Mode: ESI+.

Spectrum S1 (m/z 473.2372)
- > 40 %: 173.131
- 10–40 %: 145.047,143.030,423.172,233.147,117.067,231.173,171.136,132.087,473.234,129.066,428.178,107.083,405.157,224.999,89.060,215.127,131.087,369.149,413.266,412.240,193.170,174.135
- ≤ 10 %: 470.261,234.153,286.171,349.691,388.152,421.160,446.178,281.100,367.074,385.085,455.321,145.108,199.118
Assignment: Ion formula probably C23H37O10+. A better scan would help confirm this. (p = 0.74). It comes off at 5.1 min.

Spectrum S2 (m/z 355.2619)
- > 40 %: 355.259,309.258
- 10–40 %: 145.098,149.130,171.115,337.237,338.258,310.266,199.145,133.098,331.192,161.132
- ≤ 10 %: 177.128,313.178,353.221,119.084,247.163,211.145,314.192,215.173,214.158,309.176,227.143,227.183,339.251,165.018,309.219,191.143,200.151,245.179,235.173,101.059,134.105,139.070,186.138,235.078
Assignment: Neutral losses: CH2O2 to 309.258. The ion is C24H35O2+. A better scan would help confirm this. (p = 0.92). It comes off at 5.1 min.

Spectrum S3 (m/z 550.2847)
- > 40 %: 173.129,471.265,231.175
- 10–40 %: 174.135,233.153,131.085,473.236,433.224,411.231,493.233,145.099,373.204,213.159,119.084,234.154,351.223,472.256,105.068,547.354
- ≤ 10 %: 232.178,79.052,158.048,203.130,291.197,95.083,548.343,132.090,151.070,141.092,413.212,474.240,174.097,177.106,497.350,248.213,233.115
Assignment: Ion formula probably C25H44NO12+. A better scan would help confirm this. (p = 0.78). It comes off at 5.1 min.

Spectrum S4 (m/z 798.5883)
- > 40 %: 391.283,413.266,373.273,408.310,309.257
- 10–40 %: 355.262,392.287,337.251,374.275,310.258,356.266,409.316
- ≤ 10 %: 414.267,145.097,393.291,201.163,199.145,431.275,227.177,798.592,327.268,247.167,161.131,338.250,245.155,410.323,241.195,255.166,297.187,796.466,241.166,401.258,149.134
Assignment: Ion formula probably C48H80NO8+. Another ion of the same compound would help confirm this. (p = 0.79). It comes off at 5.1 min.

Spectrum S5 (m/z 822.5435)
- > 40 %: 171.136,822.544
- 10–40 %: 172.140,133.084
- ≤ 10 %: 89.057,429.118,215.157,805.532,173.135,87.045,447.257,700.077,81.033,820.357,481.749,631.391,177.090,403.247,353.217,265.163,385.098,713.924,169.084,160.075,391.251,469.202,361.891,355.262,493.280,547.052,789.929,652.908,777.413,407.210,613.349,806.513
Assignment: Tentatively CCCCCCCC(=O)OCCOCCOCCOCCOCCOCCOCCOCCOCCOCCOCCOCCOCCOCCOCCO (C38H76O17, [M+NH4]+). Class: Fatty Acyls. (p = 0.68). It comes off at 5.1 min.
Structure candidates for C38H76O17 [M+NH4]+, most likely first: CCCCCCCC(=O)OCCOCCOCCOCCOCCOCCOCCOCCOCCOCCOCCOCCOCCOCCOCCO (68%) | CCCCC(CC)C(=O)OCCOCCOCCOCCOCCOCCOCCOCCOCCOCCOCCOCCOCCOCCOCCO (4%) | not listed (28%)

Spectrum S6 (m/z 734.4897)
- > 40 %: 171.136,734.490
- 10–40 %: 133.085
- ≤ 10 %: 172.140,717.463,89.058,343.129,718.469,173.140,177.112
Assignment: [M+NH4]+ of C34H68O15, probably CCCCCCCC(=O)OCCOCCOCCOCCOCCOCCOCCOCCOCCOCCOCCOCCOCCO. Class: Fatty Acyls. (p = 0.74). It comes off at 5.1 min.
Structure candidates for C34H68O15 [M+NH4]+, most likely first: CCCCCCCC(=O)OCCOCCOCCOCCOCCOCCOCCOCCOCCOCCOCCOCCOCCO (74%) | CCCCC(CC)C(=O)OCCOCCOCCOCCOCCOCCOCCOCCOCCOCCOCCOCCOCCO (4%) | not listed (22%)

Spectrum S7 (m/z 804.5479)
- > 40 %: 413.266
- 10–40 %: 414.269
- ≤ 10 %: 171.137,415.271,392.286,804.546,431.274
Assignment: Ion formula probably C48H76NaO8+. What was isolated is the M+1 isotope of that ion. (p = 0.70). It comes off at 5.1 min.

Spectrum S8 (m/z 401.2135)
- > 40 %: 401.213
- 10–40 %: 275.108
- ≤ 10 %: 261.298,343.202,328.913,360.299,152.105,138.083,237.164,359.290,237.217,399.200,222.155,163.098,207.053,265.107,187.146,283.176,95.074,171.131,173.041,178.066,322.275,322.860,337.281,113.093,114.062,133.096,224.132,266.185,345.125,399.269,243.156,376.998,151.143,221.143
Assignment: The ion is C18H34NaO8+. A better scan would help confirm this. It comes off at 5.0 min.

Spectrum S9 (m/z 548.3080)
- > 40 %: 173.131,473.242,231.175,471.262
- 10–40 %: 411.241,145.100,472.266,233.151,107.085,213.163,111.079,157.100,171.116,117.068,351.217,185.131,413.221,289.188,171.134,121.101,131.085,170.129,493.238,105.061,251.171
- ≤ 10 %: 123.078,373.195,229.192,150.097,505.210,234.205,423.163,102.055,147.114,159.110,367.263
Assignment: Ion formula probably C26H46NO11+. A better scan would help confirm this. (p = 0.69). It comes off at 5.2 min.

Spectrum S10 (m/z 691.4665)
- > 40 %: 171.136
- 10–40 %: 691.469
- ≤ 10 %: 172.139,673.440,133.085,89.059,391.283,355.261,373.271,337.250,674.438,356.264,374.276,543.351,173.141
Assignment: Tentatively CCCCCCCC(=O)OCCOCCOCCOCCOCCOCCOCCOCCOCCOCCOCCOCCO (C32H64O14, [M+NH4]+). What was isolated is the M+1 isotope of that ion. (p = 0.57). It comes off at 5.1 min.

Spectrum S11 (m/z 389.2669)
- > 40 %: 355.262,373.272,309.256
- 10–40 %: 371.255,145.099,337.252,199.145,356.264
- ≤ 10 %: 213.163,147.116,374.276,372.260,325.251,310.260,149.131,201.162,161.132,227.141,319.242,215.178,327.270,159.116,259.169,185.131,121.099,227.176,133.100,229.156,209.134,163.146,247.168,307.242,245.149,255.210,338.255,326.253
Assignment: Neutral losses: H2O to 371.255. The ion is C24H37O4+. It comes off at 5.2 min.

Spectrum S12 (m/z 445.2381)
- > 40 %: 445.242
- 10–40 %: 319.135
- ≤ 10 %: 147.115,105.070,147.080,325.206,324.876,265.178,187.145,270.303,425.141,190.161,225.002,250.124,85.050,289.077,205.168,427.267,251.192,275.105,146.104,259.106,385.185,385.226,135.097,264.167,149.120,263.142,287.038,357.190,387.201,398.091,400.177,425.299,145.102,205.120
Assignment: The ion is C20H38NaO9+. A better scan would help confirm this. It comes off at 5.0 min.

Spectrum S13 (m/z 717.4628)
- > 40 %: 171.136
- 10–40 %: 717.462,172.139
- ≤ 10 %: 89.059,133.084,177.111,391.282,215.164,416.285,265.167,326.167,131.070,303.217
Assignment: [M+H]+ of C34H68O15, probably CCCCCCCC(=O)OCCOCCOCCOCCOCCOCCOCCOCCOCCOCCOCCOCCOCCO. Class: Fatty Acyls. (p = 0.72). It comes off at 5.1 min.
Structure candidates for C34H68O15 [M+H]+, most likely first: CCCCCCCC(=O)OCCOCCOCCOCCOCCOCCOCCOCCOCCOCCOCCOCCOCCO (72%) | not listed (28%)

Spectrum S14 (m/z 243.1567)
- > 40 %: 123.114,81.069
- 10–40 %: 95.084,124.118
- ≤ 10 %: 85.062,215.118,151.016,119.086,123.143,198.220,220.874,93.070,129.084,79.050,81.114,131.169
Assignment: Ion C13H23O4+, likely [M+H]+ of C13H22O4; structure open. A better scan would help confirm this. (p = 0.85). It comes off at 5.0 min.

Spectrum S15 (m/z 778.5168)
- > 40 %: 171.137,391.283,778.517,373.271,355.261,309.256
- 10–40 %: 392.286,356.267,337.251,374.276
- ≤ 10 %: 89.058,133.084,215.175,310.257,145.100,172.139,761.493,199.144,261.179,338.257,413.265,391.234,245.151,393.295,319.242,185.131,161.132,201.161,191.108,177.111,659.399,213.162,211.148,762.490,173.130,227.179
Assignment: Tentatively CCCCCCCC(=O)OCCOCCOCCOCCOCCOCCOCCOCCOCCOCCOCCOCCOCCOCCO (C36H72O16, [M+NH4]+). Class: Fatty Acyls. (p = 0.67). It comes off at 5.1 min.
Structure candidates for C36H72O16 [M+NH4]+, most likely first: CCCCCCCC(=O)OCCOCCOCCOCCOCCOCCOCCOCCOCCOCCOCCOCCOCCOCCO (67%) | CCCCC(CC)C(=O)OCCOCCOCCOCCOCCOCCOCCOCCOCCOCCOCCOCCOCCOCCO (4%) | not listed (29%)

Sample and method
Species: Homo sapiens
Acquired on: maXis impact HD
Sample: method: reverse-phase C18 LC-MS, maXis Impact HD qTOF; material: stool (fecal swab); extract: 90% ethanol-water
Dataset: American Gut Phase 1 - Metabolomics
